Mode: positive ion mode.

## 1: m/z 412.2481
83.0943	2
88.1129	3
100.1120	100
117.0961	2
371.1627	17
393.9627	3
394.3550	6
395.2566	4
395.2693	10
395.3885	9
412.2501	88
Tentative formulas, best first: C25H34NO4+, score 0.17. Low-mass fragments fit 100.1120 C6H14N+. It comes off at 1.1 min.

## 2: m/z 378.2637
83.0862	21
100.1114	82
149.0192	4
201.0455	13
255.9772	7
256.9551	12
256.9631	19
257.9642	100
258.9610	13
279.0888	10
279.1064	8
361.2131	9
Ion C22H36NO4+, likely [M+H]+ of C22H35NO4; structure open. It comes off at 1.1 min.

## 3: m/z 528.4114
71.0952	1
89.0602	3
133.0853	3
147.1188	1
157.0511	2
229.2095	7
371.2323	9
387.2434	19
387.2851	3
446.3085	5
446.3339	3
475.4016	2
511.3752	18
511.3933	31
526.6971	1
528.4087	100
Ion formula C26H58NO9+; adduct and structure open. This scan alone may not settle the call. It comes off at 1.2 min.

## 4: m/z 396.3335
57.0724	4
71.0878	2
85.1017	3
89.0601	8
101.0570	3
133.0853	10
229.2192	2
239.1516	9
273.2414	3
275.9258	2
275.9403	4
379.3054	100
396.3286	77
[M+NH4]+ of C20H42O6; a weak lead is 2-[2-[2-[2-(2-decoxyethoxy)ethoxy]ethoxy]ethoxy]ethanol, CCCCCCCCCCOCCOCCOCCOCCOCCO or something close to it. Class: Organooxygen compounds. This scan alone may not settle the call. Estimated probability 0.53. It comes off at 1.2 min.
Possible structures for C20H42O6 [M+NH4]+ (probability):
  2-[2-[2-[2-(2-decoxyethoxy)ethoxy]ethoxy]ethoxy]ethanol, CCCCCCCCCCOCCOCCOCCOCCOCCO, p=53%
  something else, p=47%
Peaks:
  396.3286 precursor
  379.3054 C20H43O6+ (loss of NH3)
  133.0853 C6H13O3+
  89.0601 C4H9O2+

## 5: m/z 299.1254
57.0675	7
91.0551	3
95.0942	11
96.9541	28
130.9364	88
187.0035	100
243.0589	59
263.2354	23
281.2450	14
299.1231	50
Ion formula probably C12H28O2PS2+. This scan alone may not settle the call. It comes off at 1.2 min.

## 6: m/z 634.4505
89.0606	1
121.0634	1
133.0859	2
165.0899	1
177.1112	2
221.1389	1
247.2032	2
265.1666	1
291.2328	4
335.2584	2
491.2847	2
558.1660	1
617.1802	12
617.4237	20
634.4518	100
[M+NH4]+ of C33H60O10, probably Nonoxynol-9, CCCCCCCCCc1ccc(OCCOCCOCCOCCOCCOCCOCCOCCOCCO)cc1. Class: Phenol ethers. Estimated probability 0.74. It comes off at 1.3 min.
Possible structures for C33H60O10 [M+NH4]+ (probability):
  Nonoxynol-9, CCCCCCCCCc1ccc(OCCOCCOCCOCCOCCOCCOCCOCCOCCO)cc1, p=74%
  CCC(C)CCC(CC)c1ccc(OCCOCCOCCOCCOCCOCCOCCOCCOCCO)cc1, p=6%
  CCC(C)CC(C)(CC)c1ccc(OCCOCCOCCOCCOCCOCCOCCOCCOCCO)cc1, p=5%
  CCCCCCC(C)(C)c1ccc(OCCOCCOCCOCCOCCOCCOCCOCCOCCO)cc1, p=4%
  something else, p=11%
Peaks:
  634.4518 precursor
  617.4237 C33H61O10+ (loss of NH3)
  491.2847 C24H43O10+
  335.2584 C21H35O3+
  291.2328 C19H31O2+
  177.1112 C8H17O4+
  133.0859 C6H13O3+

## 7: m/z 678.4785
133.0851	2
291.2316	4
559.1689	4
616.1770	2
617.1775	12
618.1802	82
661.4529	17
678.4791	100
Ion formula probably C35H68NO11+. It comes off at 1.3 min.

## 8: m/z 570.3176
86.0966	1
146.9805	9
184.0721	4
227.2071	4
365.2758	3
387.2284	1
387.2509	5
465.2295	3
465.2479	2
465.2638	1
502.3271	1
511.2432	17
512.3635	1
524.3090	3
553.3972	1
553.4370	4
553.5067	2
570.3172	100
Ion formula probably C27H50NNaO8P+. It comes off at 1.4 min.
Peaks:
  570.3172 precursor
  524.3090 C26H48NNaO6P+ (loss of CH2O2)
  511.2432 C24H41NaO8P+ (loss of C3H9N)
  146.9805 C2H5NaO4P+
  86.0966 C5H12N+

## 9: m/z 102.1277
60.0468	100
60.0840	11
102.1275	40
Ion formula probably C6H16N+. It comes off at 1.5 min.

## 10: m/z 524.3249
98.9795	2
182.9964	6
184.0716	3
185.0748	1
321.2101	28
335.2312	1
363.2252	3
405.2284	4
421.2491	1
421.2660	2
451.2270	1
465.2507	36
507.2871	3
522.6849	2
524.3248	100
Tentative formulas, best first: C25H50NO8S+, score 0.19. Losses from the precursor: C3H9N to 465.2507. It comes off at 1.7 min.

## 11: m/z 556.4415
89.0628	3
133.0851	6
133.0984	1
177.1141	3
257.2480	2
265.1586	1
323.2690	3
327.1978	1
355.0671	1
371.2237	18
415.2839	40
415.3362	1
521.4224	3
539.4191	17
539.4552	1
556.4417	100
Ion formula C28H62NO9+; adduct and structure open. This scan alone may not settle the call. It comes off at 1.7 min.

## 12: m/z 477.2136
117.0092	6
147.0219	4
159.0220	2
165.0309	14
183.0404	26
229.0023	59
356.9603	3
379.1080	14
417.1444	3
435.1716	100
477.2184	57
Ion formula probably C22H39O7P2+. Class: Benzene and substituted derivatives. Estimated probability 0.74. It comes off at 1.7 min.
Peaks:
  477.2184 precursor
  435.1716 C19H33O7P2+ (loss of C3H6)
  379.1080 C15H25O7P2+ (loss of C7H14)
  229.0023 C5H11O6P2+
  165.0309 C5H10O4P+

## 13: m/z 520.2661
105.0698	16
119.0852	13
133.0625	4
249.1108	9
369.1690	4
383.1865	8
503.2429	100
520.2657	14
Ion formula probably C31H38NO6+. Estimated probability 0.58. It comes off at 1.8 min.
Peaks:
  520.2657 precursor
  503.2429 C31H35O6+ (loss of NH3)
  383.1865 C23H27O5+
  249.1108 C14H17O4+
  119.0852 C9H11+
  105.0698 C8H9+

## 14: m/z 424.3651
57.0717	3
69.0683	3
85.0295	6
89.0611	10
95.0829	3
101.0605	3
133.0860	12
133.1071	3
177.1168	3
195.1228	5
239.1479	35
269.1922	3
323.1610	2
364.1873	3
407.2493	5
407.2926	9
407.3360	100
[M+NH4]+ of C22H46O6; probably Laureth-5, CCCCCCCCCCCCOCCOCCOCCOCCOCCO or a near isomer. Class: Organooxygen compounds. Estimated probability 0.74. It comes off at 1.8 min.
Possible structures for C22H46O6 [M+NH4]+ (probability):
  Laureth-5, CCCCCCCCCCCCOCCOCCOCCOCCOCCO, p=74%
  CCCCCCCCCCC(C)OCCOCCOCCOCCOCCO, p=4%
  something else, p=22%
Peaks:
  407.3360 C22H47O6+ (loss of NH3)
  239.1479 C10H23O6+
  195.1228 C8H19O5+
  85.0295 C4H5O2+

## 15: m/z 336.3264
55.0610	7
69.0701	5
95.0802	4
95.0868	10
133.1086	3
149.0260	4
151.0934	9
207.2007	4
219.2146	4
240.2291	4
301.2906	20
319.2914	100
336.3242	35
Ion formula probably C22H42NO+. It comes off at 1.9 min.

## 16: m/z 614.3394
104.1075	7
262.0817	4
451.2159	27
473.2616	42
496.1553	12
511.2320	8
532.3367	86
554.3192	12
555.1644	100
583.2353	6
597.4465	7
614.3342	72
Losses from the precursor: C2H4O2 to 554.3192. Low-mass fragments fit 104.1075 C5H14NO+. It comes off at 2.0 min.

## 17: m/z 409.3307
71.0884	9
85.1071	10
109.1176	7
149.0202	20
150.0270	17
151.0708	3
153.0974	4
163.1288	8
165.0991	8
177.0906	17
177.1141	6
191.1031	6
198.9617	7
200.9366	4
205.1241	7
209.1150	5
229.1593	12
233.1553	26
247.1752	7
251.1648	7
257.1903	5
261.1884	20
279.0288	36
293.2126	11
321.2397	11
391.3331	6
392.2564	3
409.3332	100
Ion formula probably C25H45O4+. This scan alone may not settle the call. It comes off at 2.0 min.

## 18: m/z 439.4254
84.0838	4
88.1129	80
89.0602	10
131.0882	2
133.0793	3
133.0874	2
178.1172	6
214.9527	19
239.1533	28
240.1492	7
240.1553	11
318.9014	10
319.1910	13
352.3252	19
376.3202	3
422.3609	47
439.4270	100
Ion formula probably C27H55N2O2+. It comes off at 2.1 min.

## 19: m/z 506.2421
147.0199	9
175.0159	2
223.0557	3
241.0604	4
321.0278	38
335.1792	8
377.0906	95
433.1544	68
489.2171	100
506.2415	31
Ion C23H42NO7P2+, likely [M+NH4]+ of C23H38O7P2; structure open. Estimated probability 0.81. It comes off at 2.2 min.
Possible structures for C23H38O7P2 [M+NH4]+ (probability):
  CC(C)(C)c1cc(C(C)(C)C)c(OP2OCC3(CO2)COP(=O)(O)OC3)c(C(C)(C)C)c1 (in silico), p=18%
  something else, p=82%
Peaks:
  506.2415 precursor
  489.2171 C23H39O7P2+ (loss of NH3)
  433.1544 C19H31O7P2+ (loss of C4H11N)
  377.0906 C15H23O7P2+
  321.0278 C11H15O7P2+
  147.0199 C5H8O3P+

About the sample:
Species: Homo sapiens
Material: plasma
Project: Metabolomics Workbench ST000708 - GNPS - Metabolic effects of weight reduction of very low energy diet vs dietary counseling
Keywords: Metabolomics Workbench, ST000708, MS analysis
